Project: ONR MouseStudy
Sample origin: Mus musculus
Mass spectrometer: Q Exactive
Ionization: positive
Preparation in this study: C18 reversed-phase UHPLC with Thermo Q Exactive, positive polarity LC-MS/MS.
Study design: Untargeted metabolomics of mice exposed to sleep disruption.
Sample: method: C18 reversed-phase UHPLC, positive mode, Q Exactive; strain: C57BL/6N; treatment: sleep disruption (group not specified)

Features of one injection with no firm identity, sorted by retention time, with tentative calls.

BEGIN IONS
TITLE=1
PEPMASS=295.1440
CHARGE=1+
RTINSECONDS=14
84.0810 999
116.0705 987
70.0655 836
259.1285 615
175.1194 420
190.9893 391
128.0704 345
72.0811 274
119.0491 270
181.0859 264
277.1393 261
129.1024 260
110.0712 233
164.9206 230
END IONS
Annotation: Formula candidates: C18H19N2O2+ (54% of fragment height). Small ions: 129.1024 C6H13N2O+, 116.0705 C5H10NO2+, 84.0810 C5H10N+, 72.0811 C4H10N+, 70.0655 C4H8N+. Commonly read as 84.0810 (lysine or pipecolate immonium), 70.0655 (proline immonium), though other structures fit.

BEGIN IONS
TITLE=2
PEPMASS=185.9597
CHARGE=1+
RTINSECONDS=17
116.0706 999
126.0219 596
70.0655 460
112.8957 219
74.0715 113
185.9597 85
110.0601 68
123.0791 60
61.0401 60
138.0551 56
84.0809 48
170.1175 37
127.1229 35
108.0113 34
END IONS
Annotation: No confident match or formula.

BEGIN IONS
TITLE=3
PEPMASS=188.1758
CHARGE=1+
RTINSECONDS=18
76.0759 999 C3H10NO+
84.0808 982 C5H10N+
147.0249 975
130.0861 791
72.0810 770 C4H10N+
100.0756 581 C5H10NO+ (loss of C4H12N2)
116.0705 436
60.0812 347 C3H10N+
171.1490 282 C9H19N2O+ (loss of NH3)
129.1021 274 C6H13N2O+ (loss of C3H9N)
188.1755 258 C9H22N3O+ precursor
70.0654 257 C4H8N+
119.0300 239
161.0518 218
END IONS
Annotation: Tentatively N1-Acetylspermidine, CC(=O)NCCCNCCCCN or a related isomer (C9H21N3O, [M+H]+). (p = 0.52).
Structure candidates, most likely first: N1-Acetylspermidine, CC(=O)NCCCNCCCCN as [M+H]+ 21%; C[N+](C)(C)CC(=O)NCCCCN as [M]+ (in silico) 8%; other 71%

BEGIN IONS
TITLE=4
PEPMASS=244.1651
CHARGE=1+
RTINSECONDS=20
112.0504 999 C4H6N3O+
84.0808 120 C5H10N+
70.0654 112 C4H8N+
116.0705 109 C5H10NO2+
227.1025 76
125.0344 58 C5H5N2O2+
191.0449 50
209.0556 45
113.0538 45
84.0444 44 C4H6NO+
155.0449 38
226.1188 35
113.0345 33
244.1648 30 C11H22N3O3+ precursor
END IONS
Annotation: Tentatively Lysylproline, NCCCCC(N)C(=O)N1CCCC1C(=O)O or a related isomer (C11H21N3O3, [M+H]+). Likely class: Carboxylic acids and derivatives. (p = 0.57).
Structure candidates for C11H21N3O3 [M+H]+, most likely first: Lysylproline, NCCCCC(N)C(=O)N1CCCC1C(=O)O 23%; other 77%

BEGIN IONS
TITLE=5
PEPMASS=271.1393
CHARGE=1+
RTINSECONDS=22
271.1399 999 C11H19N4O4+ precursor
166.0975 740 C8H12N3O+
137.0458 412 C5H5N4O+
229.1294 376 C9H17N4O3+ (loss of C2H2O)
126.0662 376 C5H8N3O+
70.0654 353 C4H8N+
138.0500 305
116.0706 214 C5H10NO2+
139.0502 198 C6H7N2O2+
136.0618 177
114.0662 151 C4H8N3O+
253.1297 129 C11H17N4O3+ (loss of H2O)
158.0812 84 C7H12NO3+
110.0713 83 C5H8N3+
END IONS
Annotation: Ion C11H19N4O4+, likely [M+H]+ of C11H18N4O4; structure open. (p = 0.90).
Structure candidates for C11H18N4O4 [M+H]+, most likely first: CC(=O)NC(CCCN=C1NC(=O)C(C)N1)C(=O)O (in silico) 20%; other 80%

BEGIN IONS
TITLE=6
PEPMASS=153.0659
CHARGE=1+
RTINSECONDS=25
153.0658 999 C7H9N2O2+ precursor
136.0392 93 C7H6NO2+ (loss of NH3)
112.0504 55
92.0494 44 C6H6N+ (loss of CH3NO2)
135.0300 35
110.0348 34
110.0599 24 C6H8NO+ (loss of HNCO)
126.0548 21 C6H8NO2+ (loss of HCN)
108.0443 15 C6H6NO+ (loss of CH3NO)
128.0452 14
122.0234 11 C6H4NO2+ (loss of CH5N)
137.0428 7
136.0753 6
END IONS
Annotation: [M+H]+ of C7H8N2O2, probably N1-Methyl-4-pyridone-3-carboxamide, Cn1ccc(=O)c(C(N)=O)c1. Likely class: Pyridines and derivatives. (p = 0.85).
Structure candidates for C7H8N2O2 [M+H]+, most likely first: N1-Methyl-4-pyridone-3-carboxamide, Cn1ccc(=O)c(C(N)=O)c1 85%; 6-methyl-4-oxo-1H-pyridine-3-carboxamide, Cc1cc(=O)c(C(N)=O)c[nH]1 4%; other 11%

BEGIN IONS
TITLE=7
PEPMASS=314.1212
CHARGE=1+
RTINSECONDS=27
295.1281 999
70.0654 554 C4H8N+
84.0809 552 C5H10N+
126.0549 449 C6H8NO2+
296.1072 370
250.1070 339 C13H16NO4+ (loss of CH2O2 + H2O)
152.0567 331
128.0706 262 C6H10NO2+
116.0707 250 C5H10NO2+
61.0111 244
278.1018 225 C14H16NO5+ (loss of 2 H2O)
86.0965 223 C5H12N+
137.0458 195
97.0283 191 C5H5O2+
END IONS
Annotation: Ion C14H20NO7+, likely [M+H]+ of C14H19NO7; structure open. A better scan would help confirm this. (p = 0.76)

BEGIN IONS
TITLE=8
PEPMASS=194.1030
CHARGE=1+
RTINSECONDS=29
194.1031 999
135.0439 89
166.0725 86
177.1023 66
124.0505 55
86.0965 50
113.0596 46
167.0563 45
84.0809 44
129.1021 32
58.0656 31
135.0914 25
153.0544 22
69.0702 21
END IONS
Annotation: Ion formula probably C8H12N5O+. This spectrum alone may not be enough to confirm it.

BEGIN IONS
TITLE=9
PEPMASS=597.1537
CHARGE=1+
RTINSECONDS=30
136.0618 999 C5H6N5+
97.0284 460 C5H5O2+
268.1036 253
152.0567 114 C5H6N5O+
462.1027 84
330.0593 81
250.0933 54
137.0660 43
348.0699 30
269.1068 29
98.0318 23
81.0335 21
84.0809 20
86.0964 16
END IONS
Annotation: Tentatively Nc1ncnc2c1ncn2C1OC(COP(=O)(O)OC2C(CO)OC(n3cnc4c(N)ncnc43)C2O)C(O)C1O or a related isomer (C20H25N10O10P, [M+H]+). (p = 0.52).
Structure candidates for C20H25N10O10P [M+H]+, most likely first: Nc1ncnc2c1ncn2C1OC(COP(=O)(O)OC2C(CO)OC(n3cnc4c(N)ncnc43)C2O)C(O)C1O 32%; Nc1ncnc2c1ncn2C1OC(COP(=O)(O)OC2C(O)C(CO)OC2n2cnc3c(N)ncnc32)C(O)C1O 10%; Nc1ncnc2c1ncn2C1OC(COP(=O)(O)OCC2OC(n3cnc4c(N)ncnc43)C(O)C2O)C(O)C1O 4%; COC1OC(n2cnc3c(N)ncnc32)C(O)C1OP(=O)(O)OCC1OC(n2cnc3c(N)ncnc32)C(O)C1O 4%; other 50%

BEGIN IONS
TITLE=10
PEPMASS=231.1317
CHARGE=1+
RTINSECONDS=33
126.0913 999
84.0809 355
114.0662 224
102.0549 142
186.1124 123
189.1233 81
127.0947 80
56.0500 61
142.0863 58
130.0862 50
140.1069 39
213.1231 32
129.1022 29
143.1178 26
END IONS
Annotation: Not annotated.

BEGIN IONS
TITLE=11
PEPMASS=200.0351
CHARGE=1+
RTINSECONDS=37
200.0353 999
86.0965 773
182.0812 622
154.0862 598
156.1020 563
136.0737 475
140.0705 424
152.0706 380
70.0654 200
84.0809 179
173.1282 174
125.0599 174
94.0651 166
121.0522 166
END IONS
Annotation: Composition C6H11NNaO3S+; not identified further. Another ion of the same compound would help confirm this. Some main peaks are unassigned, so the spectrum may be mixed.

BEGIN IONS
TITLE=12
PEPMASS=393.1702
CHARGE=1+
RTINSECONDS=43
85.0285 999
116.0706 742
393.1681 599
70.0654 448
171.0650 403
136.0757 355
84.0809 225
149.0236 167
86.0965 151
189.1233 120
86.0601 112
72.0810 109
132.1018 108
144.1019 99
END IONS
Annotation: Small ions: 116.0706 C5H10NO2+, 86.0965 C5H12N+, 86.0601 C4H8NO+, 85.0285 C4H5O2+, 84.0809 C5H10N+, 72.0810 C4H10N+, 70.0654 C4H8N+. Commonly read as 86.0965 (leucine or isoleucine immonium), 84.0809 (lysine or pipecolate immonium), 70.0654 (proline immonium), though other structures fit.

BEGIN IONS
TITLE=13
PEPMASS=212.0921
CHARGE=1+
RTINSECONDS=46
152.0685 999
72.0811 881 C4H10N+
83.0218 770
86.0965 756
212.0909 674 C10H14NO4+ precursor
70.0654 567 C4H8N+
126.0550 455 C6H8NO2+ (loss of C4H6O2)
195.1134 375
84.0809 354 C5H10N+
177.1025 322
87.0441 301 C4H7O2+
137.0598 280 C8H9O2+ (loss of C2H5NO2)
194.0812 271 C10H12NO3+ (loss of H2O)
107.0492 259 C7H7O+
END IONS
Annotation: Ion formula probably C10H14NO4+. (p = 0.72).
Structure candidates for C10H13NO4 [M+H]+, most likely first: methyl 3-hydroxytyrosinate, COC(=O)C(N)Cc1ccc(O)c(O)c1 7%; Farinomalein, CC(C)C1=CC(=O)N(CCC(=O)O)C1=O 3%; other 90%

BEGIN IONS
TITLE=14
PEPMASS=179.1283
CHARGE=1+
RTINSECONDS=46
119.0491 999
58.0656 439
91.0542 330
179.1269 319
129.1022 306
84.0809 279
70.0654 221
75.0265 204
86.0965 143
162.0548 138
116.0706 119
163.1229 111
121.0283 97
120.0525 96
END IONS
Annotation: Ion formula probably C9H15N4+. This spectrum alone may not be enough to confirm it.

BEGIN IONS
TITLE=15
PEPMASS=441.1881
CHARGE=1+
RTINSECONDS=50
178.0862 999 C10H12NO2+
116.0706 831 C5H10NO2+
321.1439 652 C16H21N2O5+
70.0655 246 C4H8N+
136.0758 199 C8H10NO+
179.0896 158
86.0964 158 C5H12N+
279.1335 151 C14H19N2O4+
84.0809 129 C5H10N+
229.1543 121 C11H21N2O3+
357.1453 119 C19H21N2O5+ (loss of CH8O4)
150.0908 102 C9H12NO+
160.0757 99 C10H10NO+
322.1469 97
END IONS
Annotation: Ion C20H29N2O9+, likely [M+H]+ of C20H28N2O9; structure open. (p = 0.76)

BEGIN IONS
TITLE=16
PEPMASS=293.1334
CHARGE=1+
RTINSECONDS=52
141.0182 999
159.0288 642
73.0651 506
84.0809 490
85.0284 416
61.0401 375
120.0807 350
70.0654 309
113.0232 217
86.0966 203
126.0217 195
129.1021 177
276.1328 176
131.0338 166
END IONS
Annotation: Small ions: 120.0807 C8H10N+, 113.0232 C5H5O3+, 86.0966 C5H12N+, 85.0284 C4H5O2+, 84.0809 C5H10N+, 73.0651 C4H9O+, 70.0654 C4H8N+. Commonly read as 120.0807 (phenylalanine immonium), 86.0966 (leucine or isoleucine immonium), 84.0809 (lysine or pipecolate immonium), though other structures fit.

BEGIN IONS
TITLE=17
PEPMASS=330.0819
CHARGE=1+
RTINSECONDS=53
136.0393 999 C7H6NO2+
154.0499 755 C7H8NO3+
166.0863 659 C9H12NO2+
186.1236 466
72.0810 316 C4H10N+
288.9684 245
85.0285 225 C4H5O2+
116.0708 154 C5H10NO2+
86.0966 151 C5H12N+
306.9785 140
70.0655 129 C4H8N+
113.0233 129 C5H5O3+
141.0181 126 C6H5O4+
169.0969 118
END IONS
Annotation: Ion C13H16NO9+, likely [M+H]+ of C13H15NO9; structure open. Likely class: Organooxygen compounds. (p = 0.76)

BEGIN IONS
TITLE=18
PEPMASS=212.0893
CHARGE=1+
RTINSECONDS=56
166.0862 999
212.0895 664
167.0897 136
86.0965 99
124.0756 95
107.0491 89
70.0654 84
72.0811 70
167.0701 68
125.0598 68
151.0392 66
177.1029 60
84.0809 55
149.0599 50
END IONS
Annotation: Ion formula probably C8H15NNaO4+. This spectrum alone may not be enough to confirm it.

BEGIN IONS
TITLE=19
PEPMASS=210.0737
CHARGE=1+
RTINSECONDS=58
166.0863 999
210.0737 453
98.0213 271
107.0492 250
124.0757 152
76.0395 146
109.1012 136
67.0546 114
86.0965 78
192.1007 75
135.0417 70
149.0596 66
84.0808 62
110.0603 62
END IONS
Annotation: Small ions: 110.0603 C6H8NO+, 86.0965 C5H12N+, 84.0808 C5H10N+, 76.0395 C2H6NO2+, 67.0546 C5H7+.

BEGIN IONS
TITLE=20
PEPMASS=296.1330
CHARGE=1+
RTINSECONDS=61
164.0931 999 C7H10N5+
296.1334 230 C12H18N5O4+ precursor
86.0965 102 C5H12N+
84.0809 77 C5H10N+
165.0973 65
192.1137 56 C10H14N3O+
120.0807 51 C8H10N+
162.0551 48 C9H8NO2+
126.0548 45 C6H8NO2+
130.0862 43 C6H12NO2+
248.9737 41
114.0662 31
185.0122 30
266.9839 30
END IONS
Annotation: Ion formula probably C12H18N5O4+. A better scan would help confirm this. (p = 0.66).
Structure candidates for C12H17N5O4 [M+H]+, most likely first: n6-ethyladenosine, CCNc1ncnc2c1ncn2C1OC(CO)C(O)C1O 23%; N6,N6-Dimethyladenosine, CN(C)c1ncnc2c1ncn2C1OC(CO)C(O)C1O 3%; other 74%

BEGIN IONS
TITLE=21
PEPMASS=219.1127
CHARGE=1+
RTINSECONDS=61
174.0549 999 C10H8NO2+ (loss of C2H7N)
219.1131 385 C12H15N2O2+ precursor
175.0586 124
60.0448 111 C2H6NO+
74.0602 108 C3H8NO+
86.0965 103
132.1017 97
61.0111 95
173.1285 88
146.0598 69 C9H8NO+ (loss of C3H7NO)
119.0161 67
112.0756 62 C6H10NO+
76.0395 56 C2H6NO2+
72.0810 55 C4H10N+
END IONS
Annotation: Ion C12H15N2O2+, likely [M+H]+ of C12H14N2O2; structure open. (p = 0.78)

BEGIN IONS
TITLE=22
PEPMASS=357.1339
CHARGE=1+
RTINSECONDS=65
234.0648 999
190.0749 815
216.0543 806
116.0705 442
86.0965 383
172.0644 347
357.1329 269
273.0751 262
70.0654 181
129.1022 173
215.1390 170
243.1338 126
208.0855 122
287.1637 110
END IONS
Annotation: Small ions: 116.0705 C5H10NO2+, 86.0965 C5H12N+, 70.0654 C4H8N+. Commonly read as 86.0965 (leucine or isoleucine immonium), 70.0654 (proline immonium), though other structures fit.

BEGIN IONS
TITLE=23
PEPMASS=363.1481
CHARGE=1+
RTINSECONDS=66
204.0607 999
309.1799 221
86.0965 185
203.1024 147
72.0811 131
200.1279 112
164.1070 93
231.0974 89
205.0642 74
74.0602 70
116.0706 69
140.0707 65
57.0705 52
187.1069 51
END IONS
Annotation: Small ions: 140.0707 C7H10NO2+, 116.0706 C5H10NO2+, 86.0965 C5H12N+, 74.0602 C3H8NO+, 72.0811 C4H10N+, 57.0705 C4H9+. Commonly read as 86.0965 (leucine or isoleucine immonium), though other structures fit.

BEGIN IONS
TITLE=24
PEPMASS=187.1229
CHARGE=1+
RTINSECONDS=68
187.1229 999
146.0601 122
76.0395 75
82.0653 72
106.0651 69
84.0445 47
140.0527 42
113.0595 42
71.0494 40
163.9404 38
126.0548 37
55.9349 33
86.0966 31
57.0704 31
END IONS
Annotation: Ion formula probably C12H15N2+.

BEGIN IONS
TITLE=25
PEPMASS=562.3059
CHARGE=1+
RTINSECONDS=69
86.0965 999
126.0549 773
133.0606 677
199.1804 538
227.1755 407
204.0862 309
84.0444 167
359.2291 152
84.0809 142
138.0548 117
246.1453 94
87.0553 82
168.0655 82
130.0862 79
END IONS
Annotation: Losses from the precursor: C8H13NO5 to 359.2291. Small ions: 87.0553 C3H7N2O+, 86.0965 C5H12N+, 84.0809 C5H10N+, 84.0444 C4H6NO+. Commonly read as 86.0965 (leucine or isoleucine immonium), 84.0444 (glutamate or glutamine fragment), though other structures fit.

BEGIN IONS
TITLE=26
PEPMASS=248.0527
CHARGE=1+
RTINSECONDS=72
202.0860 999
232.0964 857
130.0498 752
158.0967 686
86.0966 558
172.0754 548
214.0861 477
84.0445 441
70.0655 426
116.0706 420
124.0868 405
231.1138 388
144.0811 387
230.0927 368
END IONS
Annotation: Ion formula probably C10H11NNaO5+. Another ion of the same compound would help confirm this. Some main peaks are unassigned, so the spectrum may be mixed.

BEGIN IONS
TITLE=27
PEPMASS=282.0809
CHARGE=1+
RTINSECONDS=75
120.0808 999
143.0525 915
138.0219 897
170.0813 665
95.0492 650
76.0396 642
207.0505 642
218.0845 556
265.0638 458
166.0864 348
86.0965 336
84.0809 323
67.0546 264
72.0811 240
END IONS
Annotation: Formula candidates: C10H20NO4S2+ (91% of fragment height). Small ions: 120.0808 C8H10N+, 95.0492 C6H7O+, 86.0965 C5H12N+, 84.0809 C5H10N+, 76.0396 C2H6NO2+, 72.0811 C4H10N+, 67.0546 C5H7+. Commonly read as 120.0808 (phenylalanine immonium), 86.0965 (leucine or isoleucine immonium), 84.0809 (lysine or pipecolate immonium), though other structures fit.

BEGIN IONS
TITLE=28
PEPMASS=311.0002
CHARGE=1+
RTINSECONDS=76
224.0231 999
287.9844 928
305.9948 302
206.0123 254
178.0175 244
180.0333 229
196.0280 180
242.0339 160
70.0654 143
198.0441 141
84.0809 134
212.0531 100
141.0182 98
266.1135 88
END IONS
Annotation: Small ions: 84.0809 C5H10N+, 70.0654 C4H8N+.

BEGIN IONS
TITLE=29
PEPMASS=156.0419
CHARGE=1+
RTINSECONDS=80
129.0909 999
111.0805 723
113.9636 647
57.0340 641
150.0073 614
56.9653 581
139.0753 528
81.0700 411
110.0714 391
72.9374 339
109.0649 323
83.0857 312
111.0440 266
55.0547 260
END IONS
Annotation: Small ions: 57.0340 C3H5O+.
